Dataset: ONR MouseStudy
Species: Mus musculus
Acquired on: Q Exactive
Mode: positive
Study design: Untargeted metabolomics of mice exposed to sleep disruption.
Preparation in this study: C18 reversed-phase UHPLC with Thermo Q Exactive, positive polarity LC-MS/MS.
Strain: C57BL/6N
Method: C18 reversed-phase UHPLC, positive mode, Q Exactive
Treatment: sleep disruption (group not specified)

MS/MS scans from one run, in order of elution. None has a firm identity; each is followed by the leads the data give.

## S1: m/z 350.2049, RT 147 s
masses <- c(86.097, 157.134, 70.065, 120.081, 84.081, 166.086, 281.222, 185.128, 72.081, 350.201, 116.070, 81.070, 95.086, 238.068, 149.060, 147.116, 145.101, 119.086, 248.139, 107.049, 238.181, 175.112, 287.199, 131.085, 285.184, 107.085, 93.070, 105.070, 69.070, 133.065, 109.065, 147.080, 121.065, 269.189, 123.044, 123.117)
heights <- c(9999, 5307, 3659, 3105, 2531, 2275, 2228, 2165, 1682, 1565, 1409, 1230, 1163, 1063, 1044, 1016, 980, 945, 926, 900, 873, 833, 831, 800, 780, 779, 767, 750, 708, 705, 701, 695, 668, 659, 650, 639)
Likely formula C18H27N3O4 ([M+H]+, ion C18H28N3O4+).
Peak formulas, by exact mass: m/z 248.139 C13H18N3O2+ | m/z 238.181 C14H24NO2+ | m/z 185.128 C9H17N2O2+ | m/z 175.112 C12H15O+ | m/z 166.086 C9H12NO2+ | m/z 157.134 C8H17N2O+ | m/z 149.060 C9H9O2+ | m/z 147.116 C11H15+ | m/z 147.080 C10H11O+ | m/z 145.101 C11H13+ | m/z 133.065 C9H9O+ | m/z 131.085 C10H11+ | m/z 123.117 C9H15+ | m/z 123.044 C7H7O2+ | m/z 121.065 C8H9O+ | m/z 120.081 C8H10N+ | m/z 119.086 C9H11+ | m/z 116.070 C5H10NO2+ | m/z 109.065 C7H9O+ | m/z 107.085 C8H11+ | m/z 107.049 C7H7O+ | m/z 105.070 C8H9+ | m/z 95.086 C7H11+ | m/z 93.070 C7H9+ | m/z 86.097 C5H12N+ | m/z 84.081 C5H10N+ | m/z 81.070 C6H9+ | m/z 72.081 C4H10N+ | m/z 70.065 C4H8N+ | m/z 69.070 C5H9+
Chance of each structure for C18H27N3O4 [M+H]+: Ala-Ile-Phe, CCC(C)C(NC(=O)C(C)N)C(=O)NC(Cc1ccccc1)C(=O)O, p=8% | Leu-Ala-Phe, CC(C)CC(N)C(=O)NC(C)C(=O)NC(Cc1ccccc1)C(=O)O, p=5% | other, p=87%

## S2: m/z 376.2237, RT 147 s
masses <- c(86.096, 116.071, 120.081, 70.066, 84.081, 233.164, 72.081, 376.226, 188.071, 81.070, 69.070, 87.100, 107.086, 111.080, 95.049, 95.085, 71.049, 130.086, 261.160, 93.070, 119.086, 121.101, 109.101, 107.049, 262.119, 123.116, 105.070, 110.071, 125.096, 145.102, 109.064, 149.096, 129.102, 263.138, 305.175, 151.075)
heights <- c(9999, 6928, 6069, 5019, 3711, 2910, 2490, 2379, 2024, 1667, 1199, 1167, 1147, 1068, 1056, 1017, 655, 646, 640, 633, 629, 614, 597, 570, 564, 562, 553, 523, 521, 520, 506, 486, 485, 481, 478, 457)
Tentatively Leu-Phe-Pro, CC(C)CC(N)C(=O)NC(Cc1ccccc1)C(=O)N1CCCC1C(=O)O or a related isomer (C20H29N3O4, [M+H]+).
Peak formulas, by exact mass: m/z 376.226 C20H30N3O4+ (precursor) | m/z 305.175 C18H25O4+ (C2H5N3 lost) | m/z 263.138 C14H19N2O3+ | m/z 262.119 C13H16N3O3+ | m/z 261.160 C15H21N2O2+ | m/z 233.164 C14H21N2O+ | m/z 188.071 C11H10NO2+ | m/z 151.075 C9H11O2+ | m/z 149.096 C10H13O+ | m/z 145.102 C11H13+ | m/z 130.086 C6H12NO2+ | m/z 129.102 C6H13N2O+ | m/z 125.096 C8H13O+ | m/z 123.116 C9H15+ | m/z 120.081 C8H10N+ | m/z 119.086 C9H11+ | m/z 116.071 C5H10NO2+ | m/z 111.080 C7H11O+ | m/z 110.071 C5H8N3+ | m/z 109.101 C8H13+ | m/z 109.064 C7H9O+ | m/z 107.086 C8H11+ | m/z 107.049 C7H7O+ | m/z 105.070 C8H9+ | m/z 95.085 C7H11+ | m/z 95.049 C6H7O+ | m/z 93.070 C7H9+ | m/z 86.096 C5H12N+ | m/z 84.081 C5H10N+ | m/z 81.070 C6H9+ | m/z 72.081 C4H10N+ | m/z 71.049 C4H7O+ | m/z 70.066 C4H8N+ | m/z 69.070 C5H9+
Chance of each structure for C20H29N3O4 [M+H]+: Ile-Phe-Pro, CCC(C)C(N)C(=O)NC(Cc1ccccc1)C(=O)N1CCCC1C(=O)O, p=19% | Leu-Phe-Pro, CC(C)CC(N)C(=O)NC(Cc1ccccc1)C(=O)N1CCCC1C(=O)O, p=9% | Phe-Ile-Pro, CCC(C)C(NC(=O)C(N)Cc1ccccc1)C(=O)N1CCCC1C(=O)O, p=5% | other, p=67%

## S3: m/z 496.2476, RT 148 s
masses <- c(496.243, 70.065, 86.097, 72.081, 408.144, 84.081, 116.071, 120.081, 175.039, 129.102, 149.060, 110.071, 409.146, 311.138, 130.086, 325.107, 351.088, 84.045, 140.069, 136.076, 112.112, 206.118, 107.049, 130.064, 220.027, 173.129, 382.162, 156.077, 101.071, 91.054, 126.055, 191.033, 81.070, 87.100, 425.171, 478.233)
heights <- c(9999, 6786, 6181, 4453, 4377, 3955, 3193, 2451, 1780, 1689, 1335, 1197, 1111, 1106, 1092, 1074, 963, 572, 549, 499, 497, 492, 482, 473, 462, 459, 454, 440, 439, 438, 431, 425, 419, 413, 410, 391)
Best ion formula, uncertain: C27H34N3O6+.
Peak formulas, by exact mass: m/z 496.243 C27H34N3O6+ (precursor) | m/z 478.233 C27H32N3O5+ (H2O lost) | m/z 425.171 C23H25N2O6+ (C4H9N lost) | m/z 408.144 C23H22NO6+ (C4H12N2 lost) | m/z 382.162 C22H24NO5+ | m/z 351.088 C20H15O6+ | m/z 325.107 C19H17O5+ | m/z 311.138 C18H19N2O3+ | m/z 206.118 C12H16NO2+ | m/z 191.033 C10H7O4+ | m/z 175.039 C10H7O3+ | m/z 173.129 C8H17N2O2+ | m/z 156.077 C6H10N3O2+ | m/z 149.060 C9H9O2+ | m/z 136.076 C8H10NO+ | m/z 130.086 C6H12NO2+ | m/z 130.064 C9H8N+ | m/z 129.102 C6H13N2O+ | m/z 126.055 C6H8NO2+ | m/z 120.081 C8H10N+ | m/z 116.071 C5H10NO2+ | m/z 112.112 C7H14N+ | m/z 110.071 C5H8N3+ | m/z 107.049 C7H7O+ | m/z 101.071 C4H9N2O+ | m/z 91.054 C7H7+ | m/z 86.097 C5H12N+ | m/z 84.081 C5H10N+ | m/z 84.045 C4H6NO+ | m/z 81.070 C6H9+ | m/z 72.081 C4H10N+ | m/z 70.065 C4H8N+
Chance of each structure for C27H33N3O6 [M+H]+: COc1c2ccc(c1OC)Oc1cc(ccc1O)C=CC(=O)NCCCNCCCCNC(=O)C=C2, p=9% | COc1cc2cc(OC)c1C=CC(=O)NCCCCNCCCNC(=O)C=Cc1ccc(O)c(c1)O2, p=5% | COc1cc2ccc1Oc1cc(cc(OC)c1O)C=CC(=O)NCCCCNCCCNC(=O)C=C2 (in silico), p=4% | other, p=82%

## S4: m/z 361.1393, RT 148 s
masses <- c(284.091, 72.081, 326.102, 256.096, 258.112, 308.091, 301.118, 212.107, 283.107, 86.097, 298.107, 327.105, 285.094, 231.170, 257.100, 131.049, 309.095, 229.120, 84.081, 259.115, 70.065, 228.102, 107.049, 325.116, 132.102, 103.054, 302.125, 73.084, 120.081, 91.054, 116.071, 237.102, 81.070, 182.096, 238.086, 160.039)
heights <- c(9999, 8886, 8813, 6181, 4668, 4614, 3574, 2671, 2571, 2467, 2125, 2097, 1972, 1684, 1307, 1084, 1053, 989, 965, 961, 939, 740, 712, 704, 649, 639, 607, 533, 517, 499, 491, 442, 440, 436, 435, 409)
Best ion formula, uncertain: C18H21N2O6+. Another ion of the same compound would help confirm this.
Peak formulas, by exact mass: m/z 326.102 C18H16NO5+ (H2O + NH3 lost) | m/z 325.116 C18H17N2O4+ (2 H2O lost) | m/z 308.091 C18H14NO4+ (2 H2O + NH3 lost) | m/z 301.118 C16H17N2O4+ (C2H4O2 lost) | m/z 298.107 C17H16NO4+ (CH5NO2 lost) | m/z 284.091 C16H14NO4+ (C2H7NO2 lost) | m/z 283.107 C16H15N2O3+ (C2H6O3 lost) | m/z 258.112 C15H16NO3+ | m/z 256.096 C15H14NO3+ | m/z 238.086 C15H12NO2+ | m/z 237.102 C15H13N2O+ | m/z 228.102 C14H14NO2+ | m/z 212.107 C14H14NO+ | m/z 182.096 C13H12N+ | m/z 160.039 C9H6NO2+ | m/z 132.102 C6H14NO2+ | m/z 131.049 C9H7O+ | m/z 120.081 C8H10N+ | m/z 116.071 C5H10NO2+ | m/z 107.049 C7H7O+ | m/z 103.054 C8H7+ | m/z 91.054 C7H7+ | m/z 86.097 C5H12N+ | m/z 84.081 C5H10N+ | m/z 81.070 C6H9+ | m/z 72.081 C4H10N+ | m/z 70.065 C4H8N+

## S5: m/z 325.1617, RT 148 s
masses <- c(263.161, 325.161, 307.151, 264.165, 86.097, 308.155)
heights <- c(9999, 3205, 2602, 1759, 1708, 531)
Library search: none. Tentative formulas, best first: C12H25N2O8+, score 0.10. Losses from the precursor: H2O to 307.151. By mass alone: 86.097 C5H12N+. Possible markers: 86.097 (leucine or isoleucine immonium).

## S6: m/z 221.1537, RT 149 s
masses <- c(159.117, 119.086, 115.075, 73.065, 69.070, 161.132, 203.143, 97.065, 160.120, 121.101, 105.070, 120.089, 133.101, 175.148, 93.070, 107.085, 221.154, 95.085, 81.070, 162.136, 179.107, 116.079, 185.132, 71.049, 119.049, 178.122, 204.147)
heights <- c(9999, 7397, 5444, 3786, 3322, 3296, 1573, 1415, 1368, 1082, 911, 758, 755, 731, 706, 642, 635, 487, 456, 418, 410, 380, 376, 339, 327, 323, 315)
Likely formula C14H20O2 ([M+H]+, ion C14H21O2+).
Peak formulas, by exact mass: m/z 221.154 C14H21O2+ (precursor) | m/z 203.143 C14H19O+ (H2O lost) | m/z 179.107 C11H15O2+ (C3H6 lost) | m/z 175.148 C13H19+ (CH2O2 lost) | m/z 161.132 C12H17+ (C2H4O2 lost) | m/z 159.117 C12H15+ (C2H6O2 lost) | m/z 133.101 C10H13+ (C4H8O2 lost) | m/z 119.086 C9H11+ | m/z 115.075 C6H11O2+ | m/z 107.085 C8H11+ | m/z 105.070 C8H9+ | m/z 97.065 C6H9O+ | m/z 95.085 C7H11+ | m/z 93.070 C7H9+ | m/z 81.070 C6H9+ | m/z 73.065 C4H9O+ | m/z 69.070 C5H9+

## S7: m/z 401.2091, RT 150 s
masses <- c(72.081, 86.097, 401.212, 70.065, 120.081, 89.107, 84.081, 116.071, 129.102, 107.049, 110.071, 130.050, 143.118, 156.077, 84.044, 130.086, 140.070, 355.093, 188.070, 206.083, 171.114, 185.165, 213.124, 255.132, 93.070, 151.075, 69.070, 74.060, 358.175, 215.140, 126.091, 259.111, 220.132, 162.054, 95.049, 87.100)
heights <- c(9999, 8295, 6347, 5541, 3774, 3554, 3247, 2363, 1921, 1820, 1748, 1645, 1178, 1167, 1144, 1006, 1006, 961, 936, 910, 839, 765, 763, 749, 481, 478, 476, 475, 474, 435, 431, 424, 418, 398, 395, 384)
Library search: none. No confident formula. By mass alone: 130.050 C5H8NO3+, 120.081 C8H10N+, 116.071 C5H10NO2+, 89.107 C4H13N2+, 86.097 C5H12N+, 84.081 C5H10N+, 84.044 C4H6NO+, 72.081 C4H10N+, 70.065 C4H8N+. Possible markers: 120.081 (phenylalanine immonium), 86.097 (leucine or isoleucine immonium), 84.081 (lysine or pipecolate immonium).

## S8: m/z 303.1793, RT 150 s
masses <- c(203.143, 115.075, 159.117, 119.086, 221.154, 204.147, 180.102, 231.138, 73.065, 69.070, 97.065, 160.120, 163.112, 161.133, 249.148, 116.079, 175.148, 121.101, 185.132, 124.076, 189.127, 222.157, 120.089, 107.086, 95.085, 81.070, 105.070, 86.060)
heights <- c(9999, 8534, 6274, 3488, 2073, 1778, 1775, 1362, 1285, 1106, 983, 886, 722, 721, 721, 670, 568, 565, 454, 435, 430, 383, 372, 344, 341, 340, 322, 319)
Likely formula C15H26O6 ([M+H]+, ion C15H27O6+).
Peak formulas, by exact mass: m/z 249.148 C15H21O3+ (3 H2O lost) | m/z 231.138 C15H19O2+ (H8O4 lost) | m/z 221.154 C14H21O2+ (CH6O4 lost) | m/z 203.143 C14H19O+ | m/z 189.127 C13H17O+ | m/z 185.132 C14H17+ | m/z 175.148 C13H19+ | m/z 163.112 C11H15O+ | m/z 161.133 C12H17+ | m/z 159.117 C12H15+ | m/z 119.086 C9H11+ | m/z 115.075 C6H11O2+ | m/z 97.065 C6H9O+ | m/z 73.065 C4H9O+ | m/z 69.070 C5H9+

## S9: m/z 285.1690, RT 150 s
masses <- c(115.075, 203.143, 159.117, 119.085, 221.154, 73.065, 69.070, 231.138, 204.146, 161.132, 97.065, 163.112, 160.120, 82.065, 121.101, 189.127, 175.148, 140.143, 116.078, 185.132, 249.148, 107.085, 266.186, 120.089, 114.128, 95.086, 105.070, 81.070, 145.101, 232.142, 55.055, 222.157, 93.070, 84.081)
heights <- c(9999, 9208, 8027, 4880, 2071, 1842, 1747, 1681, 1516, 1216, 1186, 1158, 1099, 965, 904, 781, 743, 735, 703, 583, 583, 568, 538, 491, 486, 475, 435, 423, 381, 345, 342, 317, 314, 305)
Likely formula C15H24O5 ([M+H]+, ion C15H25O5+).
Peak formulas, by exact mass: m/z 249.148 C15H21O3+ (2 H2O lost) | m/z 231.138 C15H19O2+ (3 H2O lost) | m/z 221.154 C14H21O2+ (CH2O2 + H2O lost) | m/z 203.143 C14H19O+ (CH6O4 lost) | m/z 189.127 C13H17O+ (C2H8O4 lost) | m/z 185.132 C14H17+ | m/z 175.148 C13H19+ | m/z 163.112 C11H15O+ | m/z 161.132 C12H17+ | m/z 159.117 C12H15+ | m/z 119.085 C9H11+ | m/z 115.075 C6H11O2+ | m/z 107.085 C8H11+ | m/z 105.070 C8H9+ | m/z 97.065 C6H9O+ | m/z 95.086 C7H11+ | m/z 81.070 C6H9+ | m/z 73.065 C4H9O+ | m/z 69.070 C5H9+

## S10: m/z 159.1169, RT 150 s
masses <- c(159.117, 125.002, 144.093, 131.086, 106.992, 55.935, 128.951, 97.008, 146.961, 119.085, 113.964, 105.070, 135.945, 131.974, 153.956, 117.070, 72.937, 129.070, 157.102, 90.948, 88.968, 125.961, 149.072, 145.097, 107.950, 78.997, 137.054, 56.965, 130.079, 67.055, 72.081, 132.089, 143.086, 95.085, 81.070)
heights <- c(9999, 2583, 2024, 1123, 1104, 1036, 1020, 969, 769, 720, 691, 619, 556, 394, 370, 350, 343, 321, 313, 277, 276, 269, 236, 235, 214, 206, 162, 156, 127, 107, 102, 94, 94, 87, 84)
Best ion formula, uncertain: C12H15+.

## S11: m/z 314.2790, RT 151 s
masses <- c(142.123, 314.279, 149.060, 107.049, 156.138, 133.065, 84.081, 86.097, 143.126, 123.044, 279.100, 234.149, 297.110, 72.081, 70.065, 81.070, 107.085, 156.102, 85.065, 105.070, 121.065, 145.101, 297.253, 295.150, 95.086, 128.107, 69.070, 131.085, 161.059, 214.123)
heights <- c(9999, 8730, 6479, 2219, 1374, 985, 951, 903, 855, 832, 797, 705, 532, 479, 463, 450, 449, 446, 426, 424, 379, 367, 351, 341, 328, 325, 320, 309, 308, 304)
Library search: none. Tentative formulas, best first: C17H36N3O2+, score 0.85. Top candidate: [M+H]+ of C17H35N3O2. Under C17H36N3O2+: fragment formulas: 156.138 C9H18NO+, 156.102 C8H14NO2+, 149.060 C9H9O2+, 142.123 C8H16NO+, 133.065 C9H9O+, 123.044 C7H7O2+, 107.085 C8H11+, 107.049 C7H7O+, 105.070 C8H9+, 86.097 C5H12N+, 85.065 C5H9O+, 84.081 C5H10N+, 81.070 C6H9+, 72.081 C4H10N+, 70.065 C4H8N+.

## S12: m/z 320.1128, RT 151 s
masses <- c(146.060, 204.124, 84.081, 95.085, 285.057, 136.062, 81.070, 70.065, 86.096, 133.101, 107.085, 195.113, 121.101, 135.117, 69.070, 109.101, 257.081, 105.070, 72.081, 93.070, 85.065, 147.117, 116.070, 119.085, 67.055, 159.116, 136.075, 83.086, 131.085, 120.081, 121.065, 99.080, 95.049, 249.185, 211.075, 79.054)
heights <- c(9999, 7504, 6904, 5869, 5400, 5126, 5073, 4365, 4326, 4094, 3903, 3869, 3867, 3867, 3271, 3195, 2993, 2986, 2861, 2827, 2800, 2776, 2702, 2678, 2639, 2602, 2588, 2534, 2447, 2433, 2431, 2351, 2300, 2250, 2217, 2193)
Best ion formula, uncertain: C16H18NO6+.
Peak formulas, by exact mass: m/z 257.081 C15H13O4+ (CH5NO2 lost) | m/z 211.075 C14H11O2+ | m/z 159.116 C12H15+ | m/z 147.117 C11H15+ | m/z 146.060 C9H8NO+ | m/z 136.075 C8H10NO+ | m/z 135.117 C10H15+ | m/z 133.101 C10H13+ | m/z 131.085 C10H11+ | m/z 121.065 C8H9O+ | m/z 120.081 C8H10N+ | m/z 119.085 C9H11+ | m/z 116.070 C5H10NO2+ | m/z 109.101 C8H13+ | m/z 107.085 C8H11+ | m/z 105.070 C8H9+ | m/z 99.080 C6H11O+ | m/z 95.085 C7H11+ | m/z 95.049 C6H7O+ | m/z 93.070 C7H9+ | m/z 86.096 C5H12N+ | m/z 85.065 C5H9O+ | m/z 84.081 C5H10N+ | m/z 83.086 C6H11+ | m/z 81.070 C6H9+ | m/z 79.054 C6H7+ | m/z 72.081 C4H10N+ | m/z 70.065 C4H8N+ | m/z 69.070 C5H9+ | m/z 67.055 C5H7+

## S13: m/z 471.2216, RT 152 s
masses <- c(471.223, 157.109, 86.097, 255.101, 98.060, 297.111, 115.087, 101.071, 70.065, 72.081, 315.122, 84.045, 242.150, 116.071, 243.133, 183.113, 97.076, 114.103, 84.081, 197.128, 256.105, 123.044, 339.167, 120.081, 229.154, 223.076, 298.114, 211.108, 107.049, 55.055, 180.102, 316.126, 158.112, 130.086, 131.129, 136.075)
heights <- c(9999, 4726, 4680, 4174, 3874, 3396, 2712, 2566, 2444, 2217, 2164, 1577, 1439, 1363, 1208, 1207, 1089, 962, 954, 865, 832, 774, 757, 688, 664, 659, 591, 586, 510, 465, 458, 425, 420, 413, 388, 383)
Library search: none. No confident formula. By mass alone: 131.129 C5H15N4+, 120.081 C8H10N+, 116.071 C5H10NO2+, 115.087 C5H11N2O+, 101.071 C4H9N2O+, 97.076 C5H9N2+, 86.097 C5H12N+, 84.081 C5H10N+, 84.045 C4H6NO+, 72.081 C4H10N+, 70.065 C4H8N+, 55.055 C4H7+. Possible markers: 86.097 (leucine or isoleucine immonium), 84.081 (lysine or pipecolate immonium), 84.045 (glutamate or glutamine fragment).

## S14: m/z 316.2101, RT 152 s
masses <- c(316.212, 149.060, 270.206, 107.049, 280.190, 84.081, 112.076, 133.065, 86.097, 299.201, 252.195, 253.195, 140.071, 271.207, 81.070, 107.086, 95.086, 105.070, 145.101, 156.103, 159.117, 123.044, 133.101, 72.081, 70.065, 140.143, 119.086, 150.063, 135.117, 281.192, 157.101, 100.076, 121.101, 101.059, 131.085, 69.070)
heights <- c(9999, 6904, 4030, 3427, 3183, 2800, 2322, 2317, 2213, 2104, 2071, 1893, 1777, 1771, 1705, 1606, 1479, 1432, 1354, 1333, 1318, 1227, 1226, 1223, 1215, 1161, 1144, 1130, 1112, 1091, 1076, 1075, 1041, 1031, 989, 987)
Best ion formula, uncertain: C16H30NO5+. A better scan would help confirm this.
Peak formulas, by exact mass: m/z 316.212 C16H30NO5+ (precursor) | m/z 280.190 C16H26NO3+ (2 H2O lost) | m/z 270.206 C15H28NO3+ (CH2O2 lost) | m/z 252.195 C15H26NO2+ (CH2O2 + H2O lost) | m/z 159.117 C12H15+ | m/z 157.101 C12H13+ | m/z 156.103 C8H14NO2+ | m/z 149.060 C9H9O2+ | m/z 145.101 C11H13+ | m/z 140.143 C9H18N+ | m/z 140.071 C7H10NO2+ | m/z 135.117 C10H15+ | m/z 133.101 C10H13+ | m/z 133.065 C9H9O+ | m/z 131.085 C10H11+ | m/z 123.044 C7H7O2+ | m/z 119.086 C9H11+ | m/z 112.076 C6H10NO+ | m/z 107.086 C8H11+ | m/z 107.049 C7H7O+ | m/z 105.070 C8H9+ | m/z 101.059 C5H9O2+ | m/z 100.076 C5H10NO+ | m/z 95.086 C7H11+ | m/z 86.097 C5H12N+ | m/z 84.081 C5H10N+ | m/z 81.070 C6H9+ | m/z 72.081 C4H10N+ | m/z 70.065 C4H8N+ | m/z 69.070 C5H9+

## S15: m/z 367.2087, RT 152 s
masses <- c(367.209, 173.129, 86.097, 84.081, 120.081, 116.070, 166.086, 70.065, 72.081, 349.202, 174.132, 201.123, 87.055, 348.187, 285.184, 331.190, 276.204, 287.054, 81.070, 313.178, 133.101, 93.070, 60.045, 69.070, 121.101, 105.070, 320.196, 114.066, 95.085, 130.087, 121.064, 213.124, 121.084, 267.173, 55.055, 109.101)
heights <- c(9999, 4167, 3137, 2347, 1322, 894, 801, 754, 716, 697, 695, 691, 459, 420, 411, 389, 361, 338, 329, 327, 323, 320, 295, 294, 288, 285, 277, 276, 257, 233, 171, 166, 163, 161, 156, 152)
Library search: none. Tentative formulas, best first: C15H31N2O8+, score 0.11; C16H27N6O4+, score 0.09. By mass alone: 133.101 C10H13+, 130.087 C6H12NO2+, 120.081 C8H10N+, 116.070 C5H10NO2+, 114.066 C4H8N3O+, 105.070 C8H9+, 95.085 C7H11+, 93.070 C7H9+, 87.055 C3H7N2O+, 86.097 C5H12N+, 84.081 C5H10N+, 81.070 C6H9+, 72.081 C4H10N+, 70.065 C4H8N+, 69.070 C5H9+, 60.045 C2H6NO+. Possible markers: 120.081 (phenylalanine immonium), 86.097 (leucine or isoleucine immonium), 84.081 (lysine or pipecolate immonium).
